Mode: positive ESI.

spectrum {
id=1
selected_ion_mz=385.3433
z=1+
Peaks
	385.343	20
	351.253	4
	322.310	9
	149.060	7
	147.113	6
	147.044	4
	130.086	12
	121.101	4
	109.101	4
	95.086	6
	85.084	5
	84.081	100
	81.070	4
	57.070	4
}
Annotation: Likely formula C22H44N2O3 ([M+H]+, ion C22H45N2O3+). Confidence 0.93. Retention time: 4.0 min.
Annotated peaks: 81.070 C6H9+ | 84.081 C5H10N+ | 95.086 C7H11+ | 130.086 C6H12NO2+ | 147.113 C6H15N2O2+ | 149.060 C9H9O2+ | 322.310 C21H40NO+ (CH5NO2 lost) | 385.343 C22H45N2O3+ precursor
Candidates for C22H44N2O3 [M+H]+, with the chance of each: 0.18 2-amino-6-(hexadecanoylamino)hexanoic acid, CCCCCCCCCCCCCCCC(=O)NCCCCC(N)C(=O)O | 0.12 Lys-C16:0, CCCCCCCCCCCCCCCC(=O)NC(CCCCN)C(=O)O | 0.70 other

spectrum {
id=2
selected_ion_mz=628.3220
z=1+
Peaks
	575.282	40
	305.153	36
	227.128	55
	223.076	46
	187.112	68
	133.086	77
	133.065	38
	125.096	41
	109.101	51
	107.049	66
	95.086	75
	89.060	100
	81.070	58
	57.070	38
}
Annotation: Small ions: 109.101 C8H13+, 95.086 C7H11+, 89.060 C4H9O2+, 81.070 C6H9+, 57.070 C4H9+. Possible markers: 89.060 (polyethylene glycol unit). Retention time: 4.0 min.

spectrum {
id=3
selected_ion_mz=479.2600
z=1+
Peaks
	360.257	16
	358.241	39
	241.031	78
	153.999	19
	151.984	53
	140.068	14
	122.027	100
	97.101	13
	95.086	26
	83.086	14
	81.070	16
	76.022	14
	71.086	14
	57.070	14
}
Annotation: [M+H]+ of C22H42N2O5S2; probably CCCCCCCCCCCCCCCC(=O)NC(CSSCC(N)C(=O)O)C(=O)O or a near isomer. Class: Carboxylic acids and derivatives. Confidence 0.72. Retention time: 4.0 min.
Annotated peaks: 57.070 C4H9+ | 71.086 C5H11+ | 76.022 C2H6NS+ | 81.070 C6H9+ | 83.086 C6H11+ | 95.086 C7H11+ | 97.101 C7H13+ | 122.027 C3H8NO2S+ | 151.984 C3H6NO2S2+ | 153.999 C3H8NO2S2+ | 358.241 C19H36NO3S+ (C3H7NO2S lost) | 360.257 C19H38NO3S+ (C3H5NO2S lost)
Candidates for C22H42N2O5S2 [M+H]+, with the chance of each: 0.72 CCCCCCCCCCCCCCCC(=O)NC(CSSCC(N)C(=O)O)C(=O)O | 0.28 other

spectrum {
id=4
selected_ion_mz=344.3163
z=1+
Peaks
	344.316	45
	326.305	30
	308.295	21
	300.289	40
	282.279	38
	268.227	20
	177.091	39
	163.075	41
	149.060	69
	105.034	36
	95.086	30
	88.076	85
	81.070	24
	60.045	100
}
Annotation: Likely formula C20H41NO3 ([M+H]+, ion C20H42NO3+). Confidence 0.82. Retention time: 4.0 min.
Annotated peaks: 60.045 C2H6NO+ | 81.070 C6H9+ | 88.076 C4H10NO+ | 95.086 C7H11+ | 282.279 C18H36NO+ (C2H6O2 lost) | 300.289 C18H38NO2+ (C2H4O lost) | 308.295 C20H38NO+ (2 H2O lost) | 326.305 C20H40NO2+ (H2O lost) | 344.316 C20H42NO3+ precursor
Candidates for C20H41NO3 [M+H]+, with the chance of each: 0.06 4-(hydroxymethyl)-2-methyl-6-tetradecyl-1,3-oxazinan-5-ol, CCCCCCCCCCCCCCC1OC(C)NC(CO)C1O | 0.94 other

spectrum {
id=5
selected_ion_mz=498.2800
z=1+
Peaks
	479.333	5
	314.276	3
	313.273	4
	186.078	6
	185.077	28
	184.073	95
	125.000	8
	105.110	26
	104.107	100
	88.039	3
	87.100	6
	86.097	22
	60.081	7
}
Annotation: A weak lead: LPS 16:0, C22H44NO9P, [M+H]+. A better scan would help confirm this. Confidence 0.53. Retention time: 4.1 min.
Annotated peaks: 60.081 C3H10N+ | 86.097 C5H12N+ | 104.107 C5H14NO+ | 125.000 C2H6O4P+ | 184.073 C5H15NO4P+ | 313.273 C19H37O3+ (C3H8NO6P lost)

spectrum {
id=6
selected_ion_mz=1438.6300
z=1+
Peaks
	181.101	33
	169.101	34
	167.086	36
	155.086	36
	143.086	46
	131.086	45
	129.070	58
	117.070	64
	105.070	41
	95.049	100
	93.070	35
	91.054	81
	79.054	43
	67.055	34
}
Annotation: Small ions: 169.101 C13H13+, 155.086 C12H11+, 143.086 C11H11+, 131.086 C10H11+, 129.070 C10H9+, 117.070 C9H9+, 105.070 C8H9+, 93.070 C7H9+, 91.054 C7H7+, 79.054 C6H7+, 67.055 C5H7+. Possible markers: 91.054 (benzyl or tropylium). Retention time: 4.1 min.

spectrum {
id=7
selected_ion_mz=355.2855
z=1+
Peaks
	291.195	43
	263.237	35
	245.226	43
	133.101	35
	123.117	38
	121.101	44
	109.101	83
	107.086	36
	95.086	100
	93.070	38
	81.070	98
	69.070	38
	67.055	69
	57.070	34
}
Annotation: Likely formula C21H38O4 ([M+H]+, ion C21H39O4+). Confidence 0.94. Retention time: 4.1 min.
Annotated peaks: 57.070 C4H9+ | 67.055 C5H7+ | 69.070 C5H9+ | 81.070 C6H9+ | 93.070 C7H9+ | 95.086 C7H11+ | 107.086 C8H11+ | 109.101 C8H13+ | 121.101 C9H13+ | 123.117 C9H15+ | 133.101 C10H13+ | 245.226 C18H29+ (C3H10O4 lost) | 263.237 C18H31O+ (C3H8O3 lost)

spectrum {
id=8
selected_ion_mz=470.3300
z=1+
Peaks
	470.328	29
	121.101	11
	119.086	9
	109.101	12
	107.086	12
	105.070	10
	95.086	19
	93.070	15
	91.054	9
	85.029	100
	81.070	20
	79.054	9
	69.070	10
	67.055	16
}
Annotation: Best ion formula, uncertain: C29H44NO4+. Class: Fatty Acyls. A better scan would help confirm this. Confidence 0.85. Retention time: 4.1 min.
Annotated peaks: 67.055 C5H7+ | 69.070 C5H9+ | 79.054 C6H7+ | 81.070 C6H9+ | 85.029 C4H5O2+ | 91.054 C7H7+ | 93.070 C7H9+ | 95.086 C7H11+ | 105.070 C8H9+ | 107.086 C8H11+ | 109.101 C8H13+ | 119.086 C9H11+ | 121.101 C9H13+ | 470.328 C29H44NO4+ precursor

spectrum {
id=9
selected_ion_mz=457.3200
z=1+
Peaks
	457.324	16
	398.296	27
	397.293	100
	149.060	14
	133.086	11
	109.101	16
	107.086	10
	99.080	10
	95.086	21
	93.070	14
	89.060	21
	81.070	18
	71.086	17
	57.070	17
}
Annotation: Small ions: 109.101 C8H13+, 107.086 C8H11+, 95.086 C7H11+, 93.070 C7H9+, 89.060 C4H9O2+, 81.070 C6H9+, 71.086 C5H11+, 57.070 C4H9+. Possible markers: 89.060 (polyethylene glycol unit). Retention time: 4.2 min.

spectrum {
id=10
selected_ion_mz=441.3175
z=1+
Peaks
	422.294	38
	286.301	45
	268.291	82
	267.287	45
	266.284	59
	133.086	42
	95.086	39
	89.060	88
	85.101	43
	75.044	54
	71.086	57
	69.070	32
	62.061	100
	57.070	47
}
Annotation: Small ions: 95.086 C7H11+, 89.060 C4H9O2+, 85.101 C6H13+, 75.044 C3H7O2+, 71.086 C5H11+, 69.070 C5H9+, 62.061 C2H8NO+, 57.070 C4H9+. Possible markers: 89.060 (polyethylene glycol unit). Retention time: 4.2 min.

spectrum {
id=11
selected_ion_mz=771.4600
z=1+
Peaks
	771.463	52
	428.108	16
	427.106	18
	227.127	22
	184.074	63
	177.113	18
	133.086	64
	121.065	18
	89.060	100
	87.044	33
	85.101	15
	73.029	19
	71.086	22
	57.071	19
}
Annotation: Small ions: 89.060 C4H9O2+, 87.044 C4H7O2+, 85.101 C6H13+, 73.029 C3H5O2+, 71.086 C5H11+, 57.071 C4H9+. Possible markers: 89.060 (polyethylene glycol unit). Retention time: 4.3 min.

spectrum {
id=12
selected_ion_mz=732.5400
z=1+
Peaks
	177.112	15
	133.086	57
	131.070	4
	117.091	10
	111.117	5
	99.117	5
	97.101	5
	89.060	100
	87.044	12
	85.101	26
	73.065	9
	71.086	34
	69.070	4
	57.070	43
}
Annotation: Small ions: 99.117 C7H15+, 89.060 C4H9O2+, 87.044 C4H7O2+, 85.101 C6H13+, 73.065 C4H9O+, 71.086 C5H11+, 57.070 C4H9+. Possible markers: 89.060 (polyethylene glycol unit). Retention time: 4.3 min.

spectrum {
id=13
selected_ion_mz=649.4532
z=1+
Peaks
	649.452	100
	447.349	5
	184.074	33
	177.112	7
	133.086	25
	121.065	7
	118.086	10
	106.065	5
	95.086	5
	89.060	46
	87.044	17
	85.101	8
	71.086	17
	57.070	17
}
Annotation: Small ions: 121.065 C8H9O+, 118.086 C5H12NO2+, 106.065 C7H8N+, 95.086 C7H11+, 89.060 C4H9O2+, 87.044 C4H7O2+, 85.101 C6H13+, 71.086 C5H11+, 57.070 C4H9+. Possible markers: 89.060 (polyethylene glycol unit). Retention time: 4.4 min.

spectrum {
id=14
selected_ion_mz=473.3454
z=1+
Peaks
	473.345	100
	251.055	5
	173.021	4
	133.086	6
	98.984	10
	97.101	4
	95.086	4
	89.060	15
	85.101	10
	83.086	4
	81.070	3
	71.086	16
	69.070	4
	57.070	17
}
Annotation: Likely formula C24H50O7 ([M+Na]+, ion C24H50NaO7+). Class: Organooxygen compounds. Another ion of the same compound would help confirm this. Confidence 0.87. Retention time: 4.4 min.
Annotated peaks: 57.070 C4H9+ | 69.070 C5H9+ | 71.086 C5H11+ | 81.070 C6H9+ | 83.086 C6H11+ | 85.101 C6H13+ | 95.086 C7H11+ | 97.101 C7H13+ | 473.345 C24H50NaO7+ precursor

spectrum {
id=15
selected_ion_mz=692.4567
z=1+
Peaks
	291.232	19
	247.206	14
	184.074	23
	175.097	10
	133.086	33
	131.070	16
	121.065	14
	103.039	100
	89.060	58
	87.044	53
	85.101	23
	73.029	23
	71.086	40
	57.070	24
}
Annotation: [M+NH4]+ of C35H62O12; a weak lead is CCCCCCCCCc1ccc(OCCOCCOCCOCCOCCOCCOCCOCCOCCOCC(=O)O)cc1 or something close to it. Confidence 0.53. Retention time: 4.5 min.
Annotated peaks: 57.070 C4H9+ | 71.086 C5H11+ | 73.029 C3H5O2+ | 85.101 C6H13+ | 87.044 C4H7O2+ | 89.060 C4H9O2+ | 103.039 C4H7O3+ | 121.065 C8H9O+ | 131.070 C6H11O3+ | 133.086 C6H13O3+ | 175.097 C8H15O4+ | 184.074 C9H12O4+• | 247.206 C17H27O+ | 291.232 C19H31O2+
Candidates for C35H62O12 [M+NH4]+, with the chance of each: 0.42 CCCCCCCCCc1ccc(OCCOCCOCCOCCOCCOCCOCCOCCOCCOCC(=O)O)cc1 | 0.06 CCC(C)CCC(CC)c1ccc(OCCOCCOCCOCCOCCOCCOCCOCCOCCOCC(=O)O)cc1 | 0.52 other

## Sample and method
Organism: Homo sapiens
Acquired on: Q Exactive
Run details: extract: ethanol-water (9:1); method: C18 reverse phase, positive ESI, Q Exactive; time: day 3; material: feces
